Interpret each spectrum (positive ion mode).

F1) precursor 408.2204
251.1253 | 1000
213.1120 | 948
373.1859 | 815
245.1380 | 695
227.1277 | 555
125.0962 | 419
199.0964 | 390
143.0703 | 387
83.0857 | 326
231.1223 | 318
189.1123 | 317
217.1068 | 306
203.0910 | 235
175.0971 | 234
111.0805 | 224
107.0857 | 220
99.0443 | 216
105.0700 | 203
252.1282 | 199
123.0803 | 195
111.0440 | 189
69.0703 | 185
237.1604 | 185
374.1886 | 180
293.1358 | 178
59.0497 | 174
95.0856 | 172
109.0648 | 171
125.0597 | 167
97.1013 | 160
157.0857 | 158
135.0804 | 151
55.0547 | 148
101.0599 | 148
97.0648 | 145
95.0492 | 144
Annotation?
C18H34NO9+; most likely C18H30O9 as [M+NH4]+. No structure assigned. Retention 158 s.
Annotated peaks: 55.0547 C4H7+; 59.0497 C3H7O+; 69.0703 C5H9+; 83.0857 C6H11+; 95.0492 C6H7O+; 95.0856 C7H11+; 97.0648 C6H9O+; 97.1013 C7H13+; 99.0443 C5H7O2+; 101.0599 C5H9O2+; 105.0700 C8H9+; 107.0857 C8H11+; 109.0648 C7H9O+; 111.0440 C6H7O2+; 111.0805 C7H11O+; 123.0803 C8H11O+; 125.0597 C7H9O2+; 125.0962 C8H13O+; 135.0804 C9H11O+; 143.0703 C7H11O3+; 157.0857 C8H13O3+; 175.0971 C8H15O4+; 189.1123 C9H17O4+; 199.0964 C10H15O4+; 203.0910 C9H15O5+; 213.1120 C11H17O4+; 217.1068 C10H17O5+; 227.1277 C12H19O4+; 231.1223 C11H19O5+; 245.1380 C12H21O5+; 373.1859 C18H29O8+ (loss of H2O + NH3)

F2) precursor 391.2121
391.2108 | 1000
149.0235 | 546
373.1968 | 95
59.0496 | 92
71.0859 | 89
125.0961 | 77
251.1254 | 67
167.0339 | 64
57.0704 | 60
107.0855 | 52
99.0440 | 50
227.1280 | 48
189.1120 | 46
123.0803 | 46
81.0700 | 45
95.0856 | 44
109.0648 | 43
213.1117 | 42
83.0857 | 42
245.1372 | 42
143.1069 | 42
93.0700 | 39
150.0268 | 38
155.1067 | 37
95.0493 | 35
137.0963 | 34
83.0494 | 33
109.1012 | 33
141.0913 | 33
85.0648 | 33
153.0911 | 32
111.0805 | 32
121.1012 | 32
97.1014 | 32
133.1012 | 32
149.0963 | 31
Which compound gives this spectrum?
C22H31O6+; most likely C22H30O6 as [M+H]+. No structure assigned. Retention 158 s.
Annotated peaks: 57.0704 C4H9+; 59.0496 C3H7O+; 71.0859 C5H11+; 81.0700 C6H9+; 83.0494 C5H7O+; 83.0857 C6H11+; 85.0648 C5H9O+; 93.0700 C7H9+; 95.0493 C6H7O+; 95.0856 C7H11+; 97.1014 C7H13+; 99.0440 C5H7O2+; 107.0855 C8H11+; 109.0648 C7H9O+; 109.1012 C8H13+; 111.0805 C7H11O+; 121.1012 C9H13+; 123.0803 C8H11O+; 125.0961 C8H13O+; 133.1012 C10H13+; 137.0963 C9H13O+; 141.0913 C8H13O2+; 143.1069 C8H15O2+; 149.0235 C8H5O3+; 149.0963 C10H13O+; 153.0911 C9H13O2+; 155.1067 C9H15O2+; 167.0339 C8H7O4+; 189.1120 C9H17O4+; 213.1117 C11H17O4+; 227.1280 C12H19O4+; 245.1372 C12H21O5+; 391.2108 C22H31O6+ precursor

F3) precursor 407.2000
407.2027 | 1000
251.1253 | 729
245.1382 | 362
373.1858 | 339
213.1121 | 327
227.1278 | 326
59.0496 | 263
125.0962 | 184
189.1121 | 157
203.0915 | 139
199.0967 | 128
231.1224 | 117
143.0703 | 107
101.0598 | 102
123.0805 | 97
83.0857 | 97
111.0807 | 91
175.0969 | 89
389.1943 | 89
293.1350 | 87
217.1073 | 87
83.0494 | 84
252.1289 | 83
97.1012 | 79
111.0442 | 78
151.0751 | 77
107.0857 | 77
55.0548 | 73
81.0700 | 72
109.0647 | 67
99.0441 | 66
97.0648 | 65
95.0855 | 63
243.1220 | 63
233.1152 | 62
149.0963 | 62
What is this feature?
By mass alone: 107.0857 C8H11+, 97.1012 C7H13+, 95.0855 C7H11+, 83.0857 C6H11+, 81.0700 C6H9+, 59.0496 C3H7O+, 55.0548 C4H7+. Retention 159 s.

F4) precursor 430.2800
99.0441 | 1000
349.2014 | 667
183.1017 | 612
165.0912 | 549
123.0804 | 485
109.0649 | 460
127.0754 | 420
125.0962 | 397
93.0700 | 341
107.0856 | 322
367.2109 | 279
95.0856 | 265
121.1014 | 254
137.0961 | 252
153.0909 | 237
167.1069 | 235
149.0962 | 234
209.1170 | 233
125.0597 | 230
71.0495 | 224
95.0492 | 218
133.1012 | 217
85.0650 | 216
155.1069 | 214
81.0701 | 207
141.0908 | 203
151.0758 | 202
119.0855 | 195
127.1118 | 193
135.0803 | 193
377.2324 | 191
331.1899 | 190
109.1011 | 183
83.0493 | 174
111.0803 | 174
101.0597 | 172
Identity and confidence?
C22H40NO7+; most likely C22H36O7 as [M+NH4]+. No structure assigned. This scan alone may not settle the call. Retention 159 s.
Annotated peaks: 71.0495 C4H7O+; 81.0701 C6H9+; 83.0493 C5H7O+; 85.0650 C5H9O+; 93.0700 C7H9+; 95.0492 C6H7O+; 95.0856 C7H11+; 99.0441 C5H7O2+; 101.0597 C5H9O2+; 107.0856 C8H11+; 109.0649 C7H9O+; 109.1011 C8H13+; 111.0803 C7H11O+; 119.0855 C9H11+; 121.1014 C9H13+; 123.0804 C8H11O+; 125.0597 C7H9O2+; 125.0962 C8H13O+; 127.0754 C7H11O2+; 127.1118 C8H15O+; 133.1012 C10H13+; 135.0803 C9H11O+; 137.0961 C9H13O+; 141.0908 C8H13O2+; 149.0962 C10H13O+; 151.0758 C9H11O2+; 153.0909 C9H13O2+; 155.1069 C9H15O2+; 165.0912 C10H13O2+; 167.1069 C10H15O2+; 183.1017 C10H15O3+; 209.1170 C12H17O3+; 331.1899 C20H27O4+ (loss of C2H13NO3); 349.2014 C20H29O5+ (loss of C2H11NO2); 367.2109 C20H31O6+ (loss of C2H9NO); 377.2324 C22H33O5+ (loss of 2 H2O + NH3)

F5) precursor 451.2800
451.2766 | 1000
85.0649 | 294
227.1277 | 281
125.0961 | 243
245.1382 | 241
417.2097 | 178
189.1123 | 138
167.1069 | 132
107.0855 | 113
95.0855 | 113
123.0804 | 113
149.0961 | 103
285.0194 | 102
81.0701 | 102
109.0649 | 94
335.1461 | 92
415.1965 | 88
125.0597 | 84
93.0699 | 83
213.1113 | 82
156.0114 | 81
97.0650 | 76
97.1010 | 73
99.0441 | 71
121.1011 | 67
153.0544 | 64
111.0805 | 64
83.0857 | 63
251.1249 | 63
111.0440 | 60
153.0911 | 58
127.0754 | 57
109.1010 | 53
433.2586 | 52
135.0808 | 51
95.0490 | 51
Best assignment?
Tentative formulas, best first: C24H39N2O6+ (score 0.11, explains 78%). By mass alone: 121.1011 C9H13+, 109.1010 C8H13+, 107.0855 C8H11+, 97.1010 C7H13+, 95.0855 C7H11+, 93.0699 C7H9+, 83.0857 C6H11+, 81.0701 C6H9+. Retention 159 s.

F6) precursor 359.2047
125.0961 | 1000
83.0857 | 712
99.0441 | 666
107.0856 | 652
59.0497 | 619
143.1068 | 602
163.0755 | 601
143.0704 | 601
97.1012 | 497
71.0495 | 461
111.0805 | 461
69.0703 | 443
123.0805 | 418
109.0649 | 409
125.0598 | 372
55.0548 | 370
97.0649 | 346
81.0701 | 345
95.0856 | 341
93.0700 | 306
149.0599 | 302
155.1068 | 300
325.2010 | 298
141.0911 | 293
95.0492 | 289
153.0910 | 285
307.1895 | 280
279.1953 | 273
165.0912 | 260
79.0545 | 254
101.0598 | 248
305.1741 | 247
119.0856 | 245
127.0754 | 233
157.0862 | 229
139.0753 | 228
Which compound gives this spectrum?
C18H31O7+; most likely C18H30O7 as [M+H]+. No structure assigned. Retention 159 s.
Annotated peaks: 55.0548 C4H7+; 59.0497 C3H7O+; 69.0703 C5H9+; 71.0495 C4H7O+; 79.0545 C6H7+; 81.0701 C6H9+; 83.0857 C6H11+; 93.0700 C7H9+; 95.0492 C6H7O+; 95.0856 C7H11+; 97.0649 C6H9O+; 97.1012 C7H13+; 99.0441 C5H7O2+; 101.0598 C5H9O2+; 107.0856 C8H11+; 109.0649 C7H9O+; 111.0805 C7H11O+; 119.0856 C9H11+; 123.0805 C8H11O+; 125.0598 C7H9O2+; 125.0961 C8H13O+; 127.0754 C7H11O2+; 139.0753 C8H11O2+; 141.0911 C8H13O2+; 143.0704 C7H11O3+; 143.1068 C8H15O2+; 149.0599 C9H9O2+; 153.0910 C9H13O2+; 155.1068 C9H15O2+; 157.0862 C8H13O3+; 163.0755 C10H11O2+; 165.0912 C10H13O2+; 279.1953 C17H27O3+ (loss of CH4O4); 305.1741 C18H25O4+ (loss of 3 H2O)

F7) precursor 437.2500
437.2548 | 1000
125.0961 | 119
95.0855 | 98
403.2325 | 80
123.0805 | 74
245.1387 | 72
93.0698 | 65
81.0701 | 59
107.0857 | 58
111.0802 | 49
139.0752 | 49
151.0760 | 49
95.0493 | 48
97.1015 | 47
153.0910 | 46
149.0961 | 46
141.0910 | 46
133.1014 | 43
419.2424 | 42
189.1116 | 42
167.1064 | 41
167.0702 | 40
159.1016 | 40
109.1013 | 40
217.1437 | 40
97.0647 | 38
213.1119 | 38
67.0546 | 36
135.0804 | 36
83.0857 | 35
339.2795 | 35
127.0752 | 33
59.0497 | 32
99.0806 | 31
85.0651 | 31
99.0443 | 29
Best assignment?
By mass alone: 133.1014 C10H13+, 109.1013 C8H13+, 107.0857 C8H11+, 97.1015 C7H13+, 95.0855 C7H11+, 93.0698 C7H9+, 83.0857 C6H11+, 81.0701 C6H9+, 67.0546 C5H7+, 59.0497 C3H7O+. Retention 160 s.

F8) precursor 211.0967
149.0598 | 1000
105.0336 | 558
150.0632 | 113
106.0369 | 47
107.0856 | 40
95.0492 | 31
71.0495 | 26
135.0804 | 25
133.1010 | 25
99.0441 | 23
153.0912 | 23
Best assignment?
[M+H]+ of C11H14O4; a weak lead is 2-(2-Hydroxyethoxy)ethyl benzoate, O=C(OCCOCCO)c1ccccc1 or something close to it. Class: Benzene and substituted derivatives. Retention 160 s.
Possible structures for C11H14O4 [M+H]+ (probability): 2-(2-Hydroxyethoxy)ethyl benzoate, O=C(OCCOCCO)c1ccccc1, p=0.44; other, p=0.56
Annotated peaks: 105.0336 C7H5O+; 107.0856 C8H11+; 149.0598 C9H9O2+ (loss of C2H6O2)

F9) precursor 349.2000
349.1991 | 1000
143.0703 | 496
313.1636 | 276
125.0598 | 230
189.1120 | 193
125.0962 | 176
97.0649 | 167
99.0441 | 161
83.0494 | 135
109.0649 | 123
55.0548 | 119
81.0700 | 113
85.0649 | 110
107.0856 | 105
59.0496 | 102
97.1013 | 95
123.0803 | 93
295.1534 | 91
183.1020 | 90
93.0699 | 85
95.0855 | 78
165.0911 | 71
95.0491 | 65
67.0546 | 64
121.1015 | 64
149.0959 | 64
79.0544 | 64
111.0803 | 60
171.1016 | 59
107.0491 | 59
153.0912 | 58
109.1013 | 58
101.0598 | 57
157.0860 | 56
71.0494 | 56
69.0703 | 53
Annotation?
Tentative composition C18H30NaO5+. This ion alone may not settle the call. Retention 161 s.
Annotated peaks: 55.0548 C4H7+; 59.0496 C3H7O+; 67.0546 C5H7+; 69.0703 C5H9+; 71.0494 C4H7O+; 79.0544 C6H7+; 81.0700 C6H9+; 83.0494 C5H7O+; 85.0649 C5H9O+; 93.0699 C7H9+; 95.0491 C6H7O+; 95.0855 C7H11+; 97.0649 C6H9O+; 97.1013 C7H13+; 99.0441 C5H7O2+; 101.0598 C5H9O2+; 107.0491 C7H7O+; 107.0856 C8H11+; 109.0649 C7H9O+; 109.1013 C8H13+; 111.0803 C7H11O+; 121.1015 C9H13+; 123.0803 C8H11O+; 125.0598 C7H9O2+; 125.0962 C8H13O+; 143.0703 C7H11O3+; 149.0959 C10H13O+; 153.0912 C9H13O2+; 157.0860 C8H13O3+; 165.0911 C10H13O2+; 171.1016 C9H15O3+; 183.1020 C10H15O3+; 189.1120 C9H17O4+; 349.1991 C18H30NaO5+ precursor

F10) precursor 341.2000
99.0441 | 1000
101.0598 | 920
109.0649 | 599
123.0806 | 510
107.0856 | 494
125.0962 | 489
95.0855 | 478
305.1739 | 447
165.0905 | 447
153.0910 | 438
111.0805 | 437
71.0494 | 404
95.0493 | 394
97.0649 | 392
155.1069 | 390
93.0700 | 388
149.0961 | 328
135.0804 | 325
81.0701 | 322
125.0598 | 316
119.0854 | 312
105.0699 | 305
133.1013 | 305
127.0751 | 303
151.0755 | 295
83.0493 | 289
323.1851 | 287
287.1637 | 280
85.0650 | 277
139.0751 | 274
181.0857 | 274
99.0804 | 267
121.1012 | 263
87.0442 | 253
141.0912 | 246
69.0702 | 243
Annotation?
By mass alone: 133.1013 C10H13+, 121.1012 C9H13+, 119.0854 C9H11+, 107.0856 C8H11+, 105.0699 C8H9+, 95.0855 C7H11+, 93.0700 C7H9+, 87.0442 C4H7O2+, 81.0701 C6H9+, 69.0702 C5H9+. Retention 161 s.

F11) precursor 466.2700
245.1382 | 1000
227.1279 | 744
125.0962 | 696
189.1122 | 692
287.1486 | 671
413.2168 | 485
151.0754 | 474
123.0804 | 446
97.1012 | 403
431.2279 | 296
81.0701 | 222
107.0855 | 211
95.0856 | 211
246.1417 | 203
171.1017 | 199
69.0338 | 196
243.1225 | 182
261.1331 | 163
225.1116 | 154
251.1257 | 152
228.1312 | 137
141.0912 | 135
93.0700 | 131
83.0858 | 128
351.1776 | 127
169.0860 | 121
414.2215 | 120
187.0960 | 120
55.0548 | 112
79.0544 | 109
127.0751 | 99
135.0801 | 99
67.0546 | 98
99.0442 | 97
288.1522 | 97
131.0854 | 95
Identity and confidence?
By mass alone: 131.0854 C10H11+, 107.0855 C8H11+, 97.1012 C7H13+, 95.0856 C7H11+, 93.0700 C7H9+, 83.0858 C6H11+, 81.0701 C6H9+, 79.0544 C6H7+, 67.0546 C5H7+, 55.0548 C4H7+. Retention 161 s.

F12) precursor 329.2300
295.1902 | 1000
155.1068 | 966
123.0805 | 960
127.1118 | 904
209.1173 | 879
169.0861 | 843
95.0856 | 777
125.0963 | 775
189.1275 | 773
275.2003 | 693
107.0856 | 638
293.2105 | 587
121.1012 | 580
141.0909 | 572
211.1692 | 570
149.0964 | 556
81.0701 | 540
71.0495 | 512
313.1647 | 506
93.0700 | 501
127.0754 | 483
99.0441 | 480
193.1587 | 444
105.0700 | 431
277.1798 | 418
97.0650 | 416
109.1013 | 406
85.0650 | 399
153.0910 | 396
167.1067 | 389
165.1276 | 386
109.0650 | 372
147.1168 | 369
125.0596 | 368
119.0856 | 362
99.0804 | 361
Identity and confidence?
C18H33O5+; most likely C18H32O5 as [M+H]+. No structure assigned. Retention 162 s.
Annotated peaks: 71.0495 C4H7O+; 81.0701 C6H9+; 85.0650 C5H9O+; 93.0700 C7H9+; 95.0856 C7H11+; 97.0650 C6H9O+; 99.0441 C5H7O2+; 99.0804 C6H11O+; 105.0700 C8H9+; 107.0856 C8H11+; 109.0650 C7H9O+; 109.1013 C8H13+; 119.0856 C9H11+; 121.1012 C9H13+; 123.0805 C8H11O+; 125.0596 C7H9O2+; 125.0963 C8H13O+; 127.0754 C7H11O2+; 127.1118 C8H15O+; 141.0909 C8H13O2+; 147.1168 C11H15+; 149.0964 C10H13O+; 153.0910 C9H13O2+; 155.1068 C9H15O2+; 165.1276 C11H17O+; 167.1067 C10H15O2+; 169.0861 C9H13O3+; 193.1587 C13H21O+; 211.1692 C13H23O2+; 275.2003 C18H27O2+ (loss of 3 H2O); 277.1798 C17H25O3+ (loss of CH8O2); 293.2105 C18H29O3+ (loss of 2 H2O); 295.1902 C17H27O4+ (loss of CH6O)

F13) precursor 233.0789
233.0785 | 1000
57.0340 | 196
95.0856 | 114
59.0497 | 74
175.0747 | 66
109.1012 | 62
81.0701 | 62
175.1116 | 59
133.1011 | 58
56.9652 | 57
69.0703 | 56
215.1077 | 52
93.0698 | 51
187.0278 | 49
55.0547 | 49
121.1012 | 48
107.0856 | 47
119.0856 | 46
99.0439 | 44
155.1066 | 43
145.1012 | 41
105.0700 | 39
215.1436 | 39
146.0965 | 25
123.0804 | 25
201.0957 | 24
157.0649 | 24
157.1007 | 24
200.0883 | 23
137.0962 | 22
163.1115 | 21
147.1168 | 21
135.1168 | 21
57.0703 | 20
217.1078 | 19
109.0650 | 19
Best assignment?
Tentative composition C11H14NaO4+. Retention 162 s.
Annotated peaks: 55.0547 C4H7+; 57.0340 C3H5O+; 57.0703 C4H9+; 59.0497 C3H7O+; 69.0703 C5H9+; 81.0701 C6H9+; 93.0698 C7H9+; 95.0856 C7H11+; 99.0439 C5H7O2+; 105.0700 C8H9+; 107.0856 C8H11+; 109.0650 C7H9O+; 109.1012 C8H13+; 119.0856 C9H11+; 121.1012 C9H13+; 123.0804 C8H11O+; 137.0962 C9H13O+ (loss of C2HNaO3); 157.0649 C11H9O+ (loss of H5NaO3); 175.0747 C11H11O2+ (loss of H3NaO2); 233.0785 C11H14NaO4+ precursor

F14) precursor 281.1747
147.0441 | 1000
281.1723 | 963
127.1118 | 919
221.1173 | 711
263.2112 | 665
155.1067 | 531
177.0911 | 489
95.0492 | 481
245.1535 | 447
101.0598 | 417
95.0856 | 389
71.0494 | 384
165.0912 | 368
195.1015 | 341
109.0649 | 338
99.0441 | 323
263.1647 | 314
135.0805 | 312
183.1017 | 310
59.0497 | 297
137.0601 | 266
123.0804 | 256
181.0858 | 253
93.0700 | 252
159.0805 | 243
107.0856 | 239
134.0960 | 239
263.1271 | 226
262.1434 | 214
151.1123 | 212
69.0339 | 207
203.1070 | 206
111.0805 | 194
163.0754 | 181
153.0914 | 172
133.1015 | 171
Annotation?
Tentative formulas, best first: C16H25O4+ (score 0.87, explains 94%). Top candidate: [M+H]+ of C16H24O4. Under C16H25O4+: assigned ions: 263.1647 C16H23O3+, 245.1535 C16H21O2+, 221.1173 C13H17O3+, 203.1070 C13H15O2+, 195.1015 C11H15O3+, 183.1017 C10H15O3+, 181.0858 C10H13O3+, 177.0911 C11H13O2+, 165.0912 C10H13O2+, 163.0754 C10H11O2+, 155.1067 C9H15O2+, 153.0914 C9H13O2+, 151.1123 C10H15O+, 147.0441 C9H7O2+, 137.0601 C8H9O2+, 135.0805 C9H11O+, 133.1015 C10H13+, 127.1118 C8H15O+, 123.0804 C8H11O+, 111.0805 C7H11O+, 109.0649 C7H9O+, 107.0856 C8H11+, 101.0598 C5H9O2+, 99.0441 C5H7O2+, 95.0856 C7H11+, 95.0492 C6H7O+, 93.0700 C7H9+, 71.0494 C4H7O+, 69.0339 C4H5O+, 59.0497 C3H7O+. Losses from the precursor: H2O to 263.1647, 2 H2O to 245.1535. Retention 163 s.

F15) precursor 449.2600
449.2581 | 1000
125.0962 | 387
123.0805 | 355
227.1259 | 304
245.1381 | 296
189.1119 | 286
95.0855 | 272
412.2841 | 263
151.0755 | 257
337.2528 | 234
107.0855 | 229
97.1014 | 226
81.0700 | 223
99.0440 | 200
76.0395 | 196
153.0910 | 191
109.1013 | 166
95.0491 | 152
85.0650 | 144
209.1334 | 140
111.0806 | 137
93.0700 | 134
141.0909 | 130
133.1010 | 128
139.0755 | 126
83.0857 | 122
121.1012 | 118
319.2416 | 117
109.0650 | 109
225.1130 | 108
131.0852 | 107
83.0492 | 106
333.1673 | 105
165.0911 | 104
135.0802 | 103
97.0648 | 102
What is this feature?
By mass alone: 133.1010 C10H13+, 131.0852 C10H11+, 121.1012 C9H13+, 109.1013 C8H13+, 107.0855 C8H11+, 97.1014 C7H13+, 95.0855 C7H11+, 93.0700 C7H9+, 83.0857 C6H11+, 81.0700 C6H9+, 76.0395 C2H6NO2+. Retention 164 s.

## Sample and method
Source: Homo sapiens
Mass spectrometer: Q Exactive
Sample: extract: ethanol-water (9:1); material: feces; method: C18 reverse phase, positive ESI, Q Exactive
Accession: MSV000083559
